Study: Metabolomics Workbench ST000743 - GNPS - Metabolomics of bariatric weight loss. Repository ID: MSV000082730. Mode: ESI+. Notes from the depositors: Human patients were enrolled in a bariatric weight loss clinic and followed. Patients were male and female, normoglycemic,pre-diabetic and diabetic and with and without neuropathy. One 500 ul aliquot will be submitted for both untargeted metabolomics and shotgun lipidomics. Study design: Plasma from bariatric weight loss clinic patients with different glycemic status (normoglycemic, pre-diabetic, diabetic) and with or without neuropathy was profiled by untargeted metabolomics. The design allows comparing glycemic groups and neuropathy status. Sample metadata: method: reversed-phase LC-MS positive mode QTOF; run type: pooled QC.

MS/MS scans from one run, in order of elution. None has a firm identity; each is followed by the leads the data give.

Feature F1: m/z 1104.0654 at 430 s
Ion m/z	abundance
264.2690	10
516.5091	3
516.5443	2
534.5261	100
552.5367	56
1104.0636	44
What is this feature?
Ion formula probably C70H139N2O6+. Some main peaks are unassigned, so the spectrum may be mixed.

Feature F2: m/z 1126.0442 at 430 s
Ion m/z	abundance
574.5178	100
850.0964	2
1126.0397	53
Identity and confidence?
Ion formula probably C70H138N2NaO6+. This ion alone may not settle the call.

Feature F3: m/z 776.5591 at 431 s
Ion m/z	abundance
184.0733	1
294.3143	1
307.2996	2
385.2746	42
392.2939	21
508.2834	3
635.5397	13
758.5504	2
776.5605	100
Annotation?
Tentatively the lipid PE O-40:7 (C45H78NO7P, [M+H]+).
Peak formulas, by exact mass: 385.2746: C25H37O3+ | 508.2834: C27H43NO6P+ | 635.5397: C43H71O3+ | 758.5504: C45H77NO6P+ (loss of H2O) | 776.5605: precursor

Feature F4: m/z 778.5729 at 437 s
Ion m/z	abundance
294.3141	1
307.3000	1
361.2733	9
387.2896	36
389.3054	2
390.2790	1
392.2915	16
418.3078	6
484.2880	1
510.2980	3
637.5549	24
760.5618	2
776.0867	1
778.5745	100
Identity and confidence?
Tentatively the lipid PE O-40:6 (C45H80NO7P, [M+H]+).
Peak formulas, by exact mass: 361.2733: C23H37O3+ | 387.2896: C25H39O3+ | 389.3054: C25H41O3+ | 392.2915: C20H43NO4P+ | 510.2980: C27H45NO6P+ | 637.5549: C43H73O3+ | 760.5618: C45H79NO6P+ (loss of H2O) | 778.5745: precursor

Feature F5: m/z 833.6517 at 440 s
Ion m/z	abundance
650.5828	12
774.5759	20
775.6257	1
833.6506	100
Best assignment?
Likely the lipid SM 42:3;O2 (C47H91N2O6P, [M+Na]+).
Peak formulas, by exact mass: 774.5759: C44H82NNaO6P+ (loss of C3H9N) | 833.6506: precursor

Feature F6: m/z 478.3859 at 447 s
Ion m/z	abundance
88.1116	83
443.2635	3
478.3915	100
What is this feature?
Ion formula probably C29H52NO4+. This scan alone may not settle the call.
Peak formulas, by exact mass: 88.1116: C5H14N+ | 478.3915: precursor

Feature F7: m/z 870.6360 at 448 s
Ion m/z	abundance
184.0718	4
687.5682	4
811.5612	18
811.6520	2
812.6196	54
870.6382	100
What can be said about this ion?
Ion formula probably C50H90NNaO7P+.

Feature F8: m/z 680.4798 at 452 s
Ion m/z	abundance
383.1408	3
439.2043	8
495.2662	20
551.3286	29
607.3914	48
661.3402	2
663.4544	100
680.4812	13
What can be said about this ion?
Tentatively Tris(2,4-di-tert-butylphenyl)phosphate, CC(C)(C)c1ccc(OP(=O)(Oc2ccc(C(C)(C)C)cc2C(C)(C)C)Oc2ccc(C(C)(C)C)cc2C(C)(C)C)c(C(C)(C)C)c1 (C42H63O4P, [M+NH4]+).
Peak formulas, by exact mass: 439.2043: C26H32O4P+ | 495.2662: C30H40O4P+ | 551.3286: C34H48O4P+ | 607.3914: C38H56O4P+ (loss of C4H11N) | 663.4544: C42H64O4P+ (loss of NH3) | 680.4812: precursor
Chance of each structure for C42H63O4P [M+NH4]+: Tris(2,4-di-tert-butylphenyl)phosphate, CC(C)(C)c1ccc(OP(=O)(Oc2ccc(C(C)(C)C)cc2C(C)(C)C)Oc2ccc(C(C)(C)C)cc2C(C)(C)C)c(C(C)(C)C)c1 0.58 | tris(3,5-ditert-butylphenyl) phosphate, CC(C)(C)c1cc(OP(=O)(Oc2cc(C(C)(C)C)cc(C(C)(C)C)c2)Oc2cc(C(C)(C)C)cc(C(C)(C)C)c2)cc(C(C)(C)C)c1 0.04 | not listed 0.38

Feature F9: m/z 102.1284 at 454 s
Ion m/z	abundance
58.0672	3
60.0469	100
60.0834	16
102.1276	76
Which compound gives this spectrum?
Ion formula probably C6H16N+.

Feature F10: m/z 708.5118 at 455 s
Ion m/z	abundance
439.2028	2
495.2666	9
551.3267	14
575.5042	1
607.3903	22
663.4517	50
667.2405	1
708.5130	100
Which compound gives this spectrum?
Neutral losses: C2H7N to 663.4517. Ranked ion formulas (unconfirmed): C44H71NO4P+ 0.10.

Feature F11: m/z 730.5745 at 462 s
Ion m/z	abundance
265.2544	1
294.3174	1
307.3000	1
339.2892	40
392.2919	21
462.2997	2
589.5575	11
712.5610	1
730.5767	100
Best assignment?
Tentatively the lipid PE O-36:2 (C41H80NO7P, [M+H]+).
Peak formulas, by exact mass: 339.2892: C21H39O3+ | 392.2919: C20H43NO4P+ | 462.2997: C23H45NO6P+ | 589.5575: C39H73O3+ | 730.5767: precursor

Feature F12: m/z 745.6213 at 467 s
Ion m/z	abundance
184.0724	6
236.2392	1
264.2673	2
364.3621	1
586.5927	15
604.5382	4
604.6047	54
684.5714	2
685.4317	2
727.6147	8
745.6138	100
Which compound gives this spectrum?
Neutral losses: C2H8NO4P to 604.6047. Ranked ion formulas (unconfirmed): C42H86N2O6P+ 0.58. If C42H86N2O6P+: main product ions: 727.6147 C42H84N2O5P+, 604.6047 C40H78NO2+, 586.5927 C40H76NO+, 184.0724 C5H15NO4P+.

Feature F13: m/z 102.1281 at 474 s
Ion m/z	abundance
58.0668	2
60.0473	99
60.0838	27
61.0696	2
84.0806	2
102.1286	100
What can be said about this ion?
Ion formula probably C6H16N+.

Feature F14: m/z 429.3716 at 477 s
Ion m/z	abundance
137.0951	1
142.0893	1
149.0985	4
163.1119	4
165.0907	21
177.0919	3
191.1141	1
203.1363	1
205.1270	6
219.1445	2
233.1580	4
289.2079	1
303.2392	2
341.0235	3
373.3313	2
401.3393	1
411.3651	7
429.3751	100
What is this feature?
Ion formula C29H49O2+; adduct and structure open.

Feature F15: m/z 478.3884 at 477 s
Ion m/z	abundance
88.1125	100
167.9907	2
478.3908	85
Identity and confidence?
Ion formula probably C29H52NO4+.
Peak formulas, by exact mass: 88.1125: C5H14N+ | 478.3908: precursor
